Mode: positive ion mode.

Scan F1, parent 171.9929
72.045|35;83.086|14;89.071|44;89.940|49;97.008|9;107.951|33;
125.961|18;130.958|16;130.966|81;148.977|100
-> Reads as inorganic or metal-containing ion. Eluted at 4.1 min.

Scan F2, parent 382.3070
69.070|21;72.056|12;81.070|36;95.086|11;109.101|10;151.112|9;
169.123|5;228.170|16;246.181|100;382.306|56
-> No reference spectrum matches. No formula scored well. Low-mass fragments fit 151.112 C10H15O+, 109.101 C8H13+, 95.086 C7H11+, 81.070 C6H9+, 72.056 C2H6N3+, 69.070 C5H9+. Eluted at 4.1 min.

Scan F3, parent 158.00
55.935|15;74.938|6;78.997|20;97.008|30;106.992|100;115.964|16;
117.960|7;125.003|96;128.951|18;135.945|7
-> Reads as inorganic or metal-containing ion. This scan alone may not settle the call. Eluted at 4.1 min.

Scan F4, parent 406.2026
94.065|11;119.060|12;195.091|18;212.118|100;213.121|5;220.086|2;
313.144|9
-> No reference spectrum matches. No formula scored well. Low-mass fragments fit 119.060 C7H7N2+, 94.065 C6H8N+. Eluted at 4.1 min.

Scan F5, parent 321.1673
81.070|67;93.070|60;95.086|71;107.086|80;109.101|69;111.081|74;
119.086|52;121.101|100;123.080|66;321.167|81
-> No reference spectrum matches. No formula scored well. Low-mass fragments fit 123.080 C8H11O+, 119.086 C9H11+, 111.081 C7H11O+, 109.101 C8H13+, 107.086 C8H11+, 95.086 C7H11+, 93.070 C7H9+, 81.070 C6H9+. Eluted at 4.1 min.

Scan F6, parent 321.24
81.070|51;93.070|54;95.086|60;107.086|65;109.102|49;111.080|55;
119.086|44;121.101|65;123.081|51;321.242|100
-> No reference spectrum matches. No formula scored well. Low-mass fragments fit 119.086 C9H11+, 111.080 C7H11O+, 109.102 C8H13+, 107.086 C8H11+, 95.086 C7H11+, 93.070 C7H9+, 81.070 C6H9+. Eluted at 4.1 min.

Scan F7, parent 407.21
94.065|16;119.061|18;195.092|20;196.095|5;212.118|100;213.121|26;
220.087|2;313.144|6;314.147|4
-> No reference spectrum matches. No formula scored well. Low-mass fragments fit 119.061 C7H7N2+, 94.065 C6H8N+. Eluted at 4.1 min.

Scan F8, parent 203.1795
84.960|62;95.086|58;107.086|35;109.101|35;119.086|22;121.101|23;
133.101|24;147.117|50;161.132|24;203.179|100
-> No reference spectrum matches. No formula scored well. Low-mass fragments fit 161.132 C12H17+, 147.117 C11H15+, 133.101 C10H13+, 119.086 C9H11+, 109.101 C8H13+, 107.086 C8H11+, 95.086 C7H11+. Eluted at 4.2 min.

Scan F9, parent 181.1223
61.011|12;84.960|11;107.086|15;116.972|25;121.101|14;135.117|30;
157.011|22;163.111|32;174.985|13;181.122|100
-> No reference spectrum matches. No formula scored well. Low-mass fragments fit 107.086 C8H11+. Eluted at 4.2 min.

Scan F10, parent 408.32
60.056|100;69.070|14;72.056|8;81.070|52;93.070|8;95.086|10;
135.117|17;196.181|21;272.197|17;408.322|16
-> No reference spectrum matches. No formula scored well. Low-mass fragments fit 95.086 C7H11+, 93.070 C7H9+, 81.070 C6H9+, 72.056 C2H6N3+, 69.070 C5H9+. Eluted at 4.2 min.

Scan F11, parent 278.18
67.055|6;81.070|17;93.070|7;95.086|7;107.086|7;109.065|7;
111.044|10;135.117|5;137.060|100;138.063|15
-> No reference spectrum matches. No formula scored well. Low-mass fragments fit 67.055 C5H7+. Eluted at 4.2 min.

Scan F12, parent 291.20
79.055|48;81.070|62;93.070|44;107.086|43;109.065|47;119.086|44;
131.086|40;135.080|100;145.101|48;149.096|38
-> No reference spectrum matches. No formula scored well. Low-mass fragments fit 81.070 C6H9+, 79.055 C6H7+. Eluted at 4.2 min.

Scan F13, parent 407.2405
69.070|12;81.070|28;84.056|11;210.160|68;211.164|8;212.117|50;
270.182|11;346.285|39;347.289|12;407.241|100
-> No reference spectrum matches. No formula scored well. Low-mass fragments fit 81.070 C6H9+, 69.070 C5H9+. Eluted at 4.2 min.

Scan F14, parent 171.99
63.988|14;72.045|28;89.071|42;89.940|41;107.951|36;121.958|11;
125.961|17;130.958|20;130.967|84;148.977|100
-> Reads as inorganic or metal-containing ion. Eluted at 4.3 min.

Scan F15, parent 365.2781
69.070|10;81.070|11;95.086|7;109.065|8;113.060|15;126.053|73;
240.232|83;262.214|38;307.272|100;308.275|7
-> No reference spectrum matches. No formula scored well. Low-mass fragments fit 113.060 C6H9O2+, 109.065 C7H9O+, 95.086 C7H11+, 81.070 C6H9+, 69.070 C5H9+. Eluted at 4.3 min.

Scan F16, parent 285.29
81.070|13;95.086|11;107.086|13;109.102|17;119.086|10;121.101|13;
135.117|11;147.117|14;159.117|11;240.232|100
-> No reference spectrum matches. No formula scored well. Low-mass fragments fit 81.070 C6H9+. Eluted at 4.3 min.

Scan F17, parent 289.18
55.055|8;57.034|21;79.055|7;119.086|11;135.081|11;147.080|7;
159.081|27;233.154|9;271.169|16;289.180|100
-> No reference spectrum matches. No formula scored well. Low-mass fragments fit 135.081 C9H11O+, 119.086 C9H11+, 79.055 C6H7+. Eluted at 4.3 min.

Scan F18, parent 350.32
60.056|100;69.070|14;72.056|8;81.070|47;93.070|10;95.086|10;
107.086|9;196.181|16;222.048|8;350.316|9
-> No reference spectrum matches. No formula scored well. Low-mass fragments fit 107.086 C8H11+, 95.086 C7H11+, 93.070 C7H9+, 81.070 C6H9+, 72.056 C2H6N3+, 69.070 C5H9+. Eluted at 4.3 min.

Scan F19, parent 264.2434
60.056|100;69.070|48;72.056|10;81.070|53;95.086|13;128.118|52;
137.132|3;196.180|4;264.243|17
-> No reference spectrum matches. No formula scored well. Low-mass fragments fit 128.118 C6H14N3+, 95.086 C7H11+, 81.070 C6H9+, 69.070 C5H9+. Eluted at 4.3 min.

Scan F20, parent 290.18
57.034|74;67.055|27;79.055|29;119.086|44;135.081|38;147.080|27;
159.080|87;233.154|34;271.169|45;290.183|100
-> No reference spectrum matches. No formula scored well. Low-mass fragments fit 79.055 C6H7+, 67.055 C5H7+. Eluted at 4.3 min.

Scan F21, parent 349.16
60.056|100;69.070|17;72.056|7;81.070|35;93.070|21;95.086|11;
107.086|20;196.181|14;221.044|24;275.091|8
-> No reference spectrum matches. No formula scored well. Low-mass fragments fit 107.086 C8H11+, 95.086 C7H11+, 93.070 C7H9+, 81.070 C6H9+, 69.070 C5H9+. Eluted at 4.3 min.

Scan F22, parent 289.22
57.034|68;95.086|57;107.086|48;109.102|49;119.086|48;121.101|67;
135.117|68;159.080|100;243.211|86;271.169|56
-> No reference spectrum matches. No formula scored well. Low-mass fragments fit 57.034 C3H5O+. Eluted at 4.3 min.

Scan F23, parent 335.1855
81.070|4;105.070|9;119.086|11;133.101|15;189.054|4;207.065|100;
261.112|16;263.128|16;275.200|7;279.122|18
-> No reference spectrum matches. No formula scored well. Low-mass fragments fit 133.101 C10H13+, 119.086 C9H11+, 105.070 C8H9+. Eluted at 4.3 min.

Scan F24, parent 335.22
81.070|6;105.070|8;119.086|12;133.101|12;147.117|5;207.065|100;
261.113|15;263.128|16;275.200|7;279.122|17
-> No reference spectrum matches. No formula scored well. Low-mass fragments fit 147.117 C11H15+, 133.101 C10H13+, 119.086 C9H11+, 105.070 C8H9+, 81.070 C6H9+. Eluted at 4.4 min.

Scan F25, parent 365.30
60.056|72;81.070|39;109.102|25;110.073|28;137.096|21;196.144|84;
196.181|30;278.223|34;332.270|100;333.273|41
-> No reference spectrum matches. No formula scored well. Low-mass fragments fit 137.096 C9H13O+, 109.102 C8H13+, 81.070 C6H9+. Eluted at 4.4 min.

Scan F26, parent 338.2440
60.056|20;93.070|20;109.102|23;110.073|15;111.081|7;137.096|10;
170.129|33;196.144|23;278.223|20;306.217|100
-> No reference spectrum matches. No formula scored well. Low-mass fragments fit 170.129 C8H16N3O+, 111.081 C7H11O+, 109.102 C8H13+, 93.070 C7H9+. Eluted at 4.4 min.

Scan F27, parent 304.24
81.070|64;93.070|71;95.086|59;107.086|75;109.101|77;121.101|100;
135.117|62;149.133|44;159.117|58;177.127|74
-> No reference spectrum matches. No formula scored well. Low-mass fragments fit 159.117 C12H15+, 149.133 C11H17+, 109.101 C8H13+, 107.086 C8H11+, 95.086 C7H11+, 93.070 C7H9+, 81.070 C6H9+. Eluted at 4.4 min.

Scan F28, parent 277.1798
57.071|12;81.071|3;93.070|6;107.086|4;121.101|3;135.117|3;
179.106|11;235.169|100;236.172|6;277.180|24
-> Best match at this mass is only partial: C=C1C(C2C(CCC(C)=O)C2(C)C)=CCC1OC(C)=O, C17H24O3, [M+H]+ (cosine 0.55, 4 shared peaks). No formula scored well. Low-mass fragments fit 93.070 C7H9+, 57.071 C4H9+. Eluted at 4.4 min.

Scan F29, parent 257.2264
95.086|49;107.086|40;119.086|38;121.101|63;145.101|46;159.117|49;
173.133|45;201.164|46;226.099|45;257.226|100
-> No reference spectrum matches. No formula scored well. Low-mass fragments fit 173.133 C13H17+, 159.117 C12H15+, 145.101 C11H13+, 119.086 C9H11+, 107.086 C8H11+, 95.086 C7H11+. Eluted at 4.4 min.

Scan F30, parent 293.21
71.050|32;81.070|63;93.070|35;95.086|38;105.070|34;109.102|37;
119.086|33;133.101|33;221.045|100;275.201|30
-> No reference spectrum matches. No formula scored well. Low-mass fragments fit 133.101 C10H13+, 119.086 C9H11+, 109.102 C8H13+, 105.070 C8H9+, 95.086 C7H11+, 93.070 C7H9+, 81.070 C6H9+, 71.050 C4H7O+. Eluted at 4.4 min.

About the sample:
Species: Euphorbiaceae
Acquired on: Q-Exactive Plus
Preparation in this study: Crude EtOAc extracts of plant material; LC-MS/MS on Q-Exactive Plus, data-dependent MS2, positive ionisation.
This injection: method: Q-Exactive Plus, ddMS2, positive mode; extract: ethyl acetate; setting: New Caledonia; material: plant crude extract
Project: New Caledonian Euphorbiaceae part2
